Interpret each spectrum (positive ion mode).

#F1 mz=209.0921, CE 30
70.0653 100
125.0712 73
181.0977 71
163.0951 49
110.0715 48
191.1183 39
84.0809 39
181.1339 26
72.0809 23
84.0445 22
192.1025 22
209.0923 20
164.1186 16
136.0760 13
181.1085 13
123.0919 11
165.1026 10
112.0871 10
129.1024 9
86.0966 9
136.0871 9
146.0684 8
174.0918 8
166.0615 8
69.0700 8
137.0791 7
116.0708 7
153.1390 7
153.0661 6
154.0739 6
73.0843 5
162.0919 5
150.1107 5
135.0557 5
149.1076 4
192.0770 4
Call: Best ion formula, uncertain: C10H13N2O3+.
Candidates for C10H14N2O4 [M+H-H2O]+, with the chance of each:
  0.12 Cyclo(Pro-Glu), O=C(O)CCC1NC(=O)C2CCCN2C1=O
  0.05 PyroGlu-Pro, O=C1CCC(C(=O)N2CCCC2C(=O)O)N1
  0.83 something else
Fragment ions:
  69.0700 C5H9+
  70.0653 C4H8N+
  72.0809 C4H10N+
  84.0445 C4H6NO+
  84.0809 C5H10N+
  116.0708 C5H10NO2+
  123.0919 C7H11N2+
  125.0712 C6H9N2O+
  135.0557 C7H7N2O+
  136.0760 C8H10NO+
  153.0661 C7H9N2O2+
  165.1026 C9H13N2O+
  181.0977 C9H13N2O2+
  209.0923 precursor

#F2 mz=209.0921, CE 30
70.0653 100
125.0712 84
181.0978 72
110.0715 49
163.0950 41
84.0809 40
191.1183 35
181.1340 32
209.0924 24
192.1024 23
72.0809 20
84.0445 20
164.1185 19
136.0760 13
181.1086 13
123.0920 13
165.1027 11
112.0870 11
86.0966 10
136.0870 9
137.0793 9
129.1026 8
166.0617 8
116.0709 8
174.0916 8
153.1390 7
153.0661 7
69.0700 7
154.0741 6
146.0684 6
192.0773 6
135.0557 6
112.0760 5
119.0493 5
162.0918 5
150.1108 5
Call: Best ion formula, uncertain: C10H13N2O3+. A better scan would help confirm this.
Candidates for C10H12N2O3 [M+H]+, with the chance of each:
  0.07 Kynurenine, Nc1ccccc1C(=O)CC(N)C(=O)O
  0.03 1,7-diazatricyclo[7.3.0.03,7]dodecane-2,6,8-trione, O=C1C2CCC(=O)N2C(=O)C2CCCN12
  0.90 something else
Fragment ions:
  69.0700 C5H9+
  70.0653 C4H8N+
  72.0809 C4H10N+
  84.0445 C4H6NO+
  84.0809 C5H10N+
  116.0709 C5H10NO2+
  119.0493 C8H7O+
  123.0920 C7H11N2+
  125.0712 C6H9N2O+
  135.0557 C7H7N2O+
  136.0760 C8H10NO+
  153.0661 C7H9N2O2+
  165.1027 C9H13N2O+
  181.0978 C9H13N2O2+
  209.0924 precursor

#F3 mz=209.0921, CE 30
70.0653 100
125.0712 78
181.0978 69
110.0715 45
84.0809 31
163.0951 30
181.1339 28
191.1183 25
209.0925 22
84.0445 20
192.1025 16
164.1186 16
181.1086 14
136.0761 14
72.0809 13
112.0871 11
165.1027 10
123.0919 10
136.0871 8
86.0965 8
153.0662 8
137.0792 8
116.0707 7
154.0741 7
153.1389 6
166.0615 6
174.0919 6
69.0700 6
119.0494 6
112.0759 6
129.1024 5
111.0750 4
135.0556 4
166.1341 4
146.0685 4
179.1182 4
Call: Best ion formula, uncertain: C10H13N2O3+. A better scan would help confirm this.
Candidates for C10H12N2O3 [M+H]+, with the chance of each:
  0.07 Kynurenine, Nc1ccccc1C(=O)CC(N)C(=O)O
  0.03 1,7-diazatricyclo[7.3.0.03,7]dodecane-2,6,8-trione, O=C1C2CCC(=O)N2C(=O)C2CCCN12
  0.90 something else
Fragment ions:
  69.0700 C5H9+
  70.0653 C4H8N+
  72.0809 C4H10N+
  84.0445 C4H6NO+
  84.0809 C5H10N+
  116.0707 C5H10NO2+
  119.0494 C8H7O+
  123.0919 C7H11N2+
  125.0712 C6H9N2O+
  135.0556 C7H7N2O+
  136.0761 C8H10NO+
  153.0662 C7H9N2O2+
  165.1027 C9H13N2O+
  181.0978 C9H13N2O2+
  209.0925 precursor

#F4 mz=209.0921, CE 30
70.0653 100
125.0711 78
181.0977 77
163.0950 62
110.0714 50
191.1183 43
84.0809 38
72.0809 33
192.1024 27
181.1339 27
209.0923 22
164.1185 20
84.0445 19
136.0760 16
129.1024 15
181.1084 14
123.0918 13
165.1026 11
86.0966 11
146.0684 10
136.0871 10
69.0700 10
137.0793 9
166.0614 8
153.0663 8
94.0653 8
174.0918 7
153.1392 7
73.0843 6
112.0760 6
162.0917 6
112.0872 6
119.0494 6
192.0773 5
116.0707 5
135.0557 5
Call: Likely formula C10H12N2O3 ([M+H]+, ion C10H13N2O3+).
Candidates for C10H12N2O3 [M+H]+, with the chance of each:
  0.08 Kynurenine, Nc1ccccc1C(=O)CC(N)C(=O)O
  0.03 1,7-diazatricyclo[7.3.0.03,7]dodecane-2,6,8-trione, O=C1C2CCC(=O)N2C(=O)C2CCCN12
  0.89 something else
Fragment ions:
  69.0700 C5H9+
  70.0653 C4H8N+
  72.0809 C4H10N+
  84.0445 C4H6NO+
  84.0809 C5H10N+
  94.0653 C6H8N+
  116.0707 C5H10NO2+
  119.0494 C8H7O+
  123.0918 C7H11N2+
  125.0711 C6H9N2O+
  135.0557 C7H7N2O+
  136.0760 C8H10NO+
  153.0663 C7H9N2O2+
  165.1026 C9H13N2O+
  181.0977 C9H13N2O2+
  209.0923 precursor

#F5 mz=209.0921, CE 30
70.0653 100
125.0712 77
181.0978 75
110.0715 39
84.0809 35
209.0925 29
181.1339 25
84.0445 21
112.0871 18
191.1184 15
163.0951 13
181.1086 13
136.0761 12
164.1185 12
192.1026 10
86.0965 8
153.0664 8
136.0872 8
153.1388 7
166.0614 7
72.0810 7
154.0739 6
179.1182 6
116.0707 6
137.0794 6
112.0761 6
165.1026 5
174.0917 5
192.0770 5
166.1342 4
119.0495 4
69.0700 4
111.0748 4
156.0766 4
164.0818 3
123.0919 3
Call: Tentatively Kynurenine, Nc1ccccc1C(=O)CC(N)C(=O)O (C10H12N2O3, [M+H]+). A better scan would help confirm this.
Candidates, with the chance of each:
  0.58 Kynurenine, Nc1ccccc1C(=O)CC(N)C(=O)O as [M+H]+
  0.04 Cyclo(Pro-Glu), O=C(O)CCC1NC(=O)C2CCCN2C1=O as [M+H-H2O]+
  0.38 something else
Fragment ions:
  70.0653 C4H8N+
  72.0810 C4H10N+
  84.0445 C4H6NO+
  84.0809 C5H10N+
  116.0707 C5H10NO2+
  119.0495 C8H7O+
  125.0712 C6H9N2O+
  136.0761 C8H10NO+
  153.0664 C7H9N2O2+
  165.1026 C9H13N2O+
  181.0978 C9H13N2O2+
  209.0925 precursor

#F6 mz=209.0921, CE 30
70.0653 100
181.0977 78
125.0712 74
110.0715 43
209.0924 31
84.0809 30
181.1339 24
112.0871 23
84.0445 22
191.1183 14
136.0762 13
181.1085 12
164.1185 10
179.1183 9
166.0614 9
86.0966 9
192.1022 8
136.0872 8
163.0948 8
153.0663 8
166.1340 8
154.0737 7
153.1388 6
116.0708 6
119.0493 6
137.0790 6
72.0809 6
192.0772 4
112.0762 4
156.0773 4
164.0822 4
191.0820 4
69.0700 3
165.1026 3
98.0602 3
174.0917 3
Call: Best ion formula, uncertain: C10H13N2O3+.
Candidates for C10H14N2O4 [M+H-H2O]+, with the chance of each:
  0.12 Cyclo(Pro-Glu), O=C(O)CCC1NC(=O)C2CCCN2C1=O
  0.05 PyroGlu-Pro, O=C1CCC(C(=O)N2CCCC2C(=O)O)N1
  0.83 something else
Fragment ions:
  70.0653 C4H8N+
  72.0809 C4H10N+
  84.0445 C4H6NO+
  84.0809 C5H10N+
  116.0708 C5H10NO2+
  119.0493 C8H7O+
  125.0712 C6H9N2O+
  136.0762 C8H10NO+
  153.0663 C7H9N2O2+
  181.0977 C9H13N2O2+
  209.0924 precursor

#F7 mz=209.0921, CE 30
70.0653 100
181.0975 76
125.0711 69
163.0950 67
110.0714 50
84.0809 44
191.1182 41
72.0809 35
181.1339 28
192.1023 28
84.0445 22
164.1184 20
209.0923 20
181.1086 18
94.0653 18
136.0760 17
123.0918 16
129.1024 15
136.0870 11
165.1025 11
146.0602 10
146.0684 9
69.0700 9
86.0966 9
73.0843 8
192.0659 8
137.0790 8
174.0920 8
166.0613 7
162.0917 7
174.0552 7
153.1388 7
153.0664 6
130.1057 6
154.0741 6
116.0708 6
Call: Tentatively Kynurenine, Nc1ccccc1C(=O)CC(N)C(=O)O (C10H12N2O3, [M+H]+).
Candidates, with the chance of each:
  0.59 Kynurenine, Nc1ccccc1C(=O)CC(N)C(=O)O as [M+H]+
  0.05 Cyclo(Pro-Glu), O=C(O)CCC1NC(=O)C2CCCN2C1=O as [M+H-H2O]+
  0.36 something else
Fragment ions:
  69.0700 C5H9+
  70.0653 C4H8N+
  72.0809 C4H10N+
  84.0445 C4H6NO+
  84.0809 C5H10N+
  94.0653 C6H8N+
  116.0708 C5H10NO2+
  123.0918 C7H11N2+
  125.0711 C6H9N2O+
  136.0760 C8H10NO+
  146.0602 C9H8NO+
  153.0664 C7H9N2O2+
  165.1025 C9H13N2O+
  174.0552 C10H8NO2+
  181.0975 C9H13N2O2+
  192.0659 C10H10NO3+
  209.0923 precursor

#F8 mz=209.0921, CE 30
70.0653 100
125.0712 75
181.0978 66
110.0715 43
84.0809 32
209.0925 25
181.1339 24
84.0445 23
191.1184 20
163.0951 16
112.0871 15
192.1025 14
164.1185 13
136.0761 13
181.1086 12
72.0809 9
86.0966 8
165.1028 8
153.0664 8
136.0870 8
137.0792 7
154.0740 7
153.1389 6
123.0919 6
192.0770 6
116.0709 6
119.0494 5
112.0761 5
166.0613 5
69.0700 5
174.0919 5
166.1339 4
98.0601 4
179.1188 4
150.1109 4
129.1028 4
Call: Best ion formula, uncertain: C10H13N2O3+. A better scan would help confirm this.
Candidates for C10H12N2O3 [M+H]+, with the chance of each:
  0.07 Kynurenine, Nc1ccccc1C(=O)CC(N)C(=O)O
  0.03 1,7-diazatricyclo[7.3.0.03,7]dodecane-2,6,8-trione, O=C1C2CCC(=O)N2C(=O)C2CCCN12
  0.90 something else
Fragment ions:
  69.0700 C5H9+
  70.0653 C4H8N+
  72.0809 C4H10N+
  84.0445 C4H6NO+
  84.0809 C5H10N+
  116.0709 C5H10NO2+
  119.0494 C8H7O+
  123.0919 C7H11N2+
  125.0712 C6H9N2O+
  136.0761 C8H10NO+
  153.0664 C7H9N2O2+
  165.1028 C9H13N2O+
  181.0978 C9H13N2O2+
  209.0925 precursor

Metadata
Organism: Bacteroides uniformis
MS platform: Thermo Orbitrap Exploris 480
Strain: strain H9
Material: culture supernatant
Medium: tryptic soy broth
This injection: chromatography: Reversed phase; CORTECS UPLC T3 (50 x 2.1mm, 1.6um); condition: MECFS
Project: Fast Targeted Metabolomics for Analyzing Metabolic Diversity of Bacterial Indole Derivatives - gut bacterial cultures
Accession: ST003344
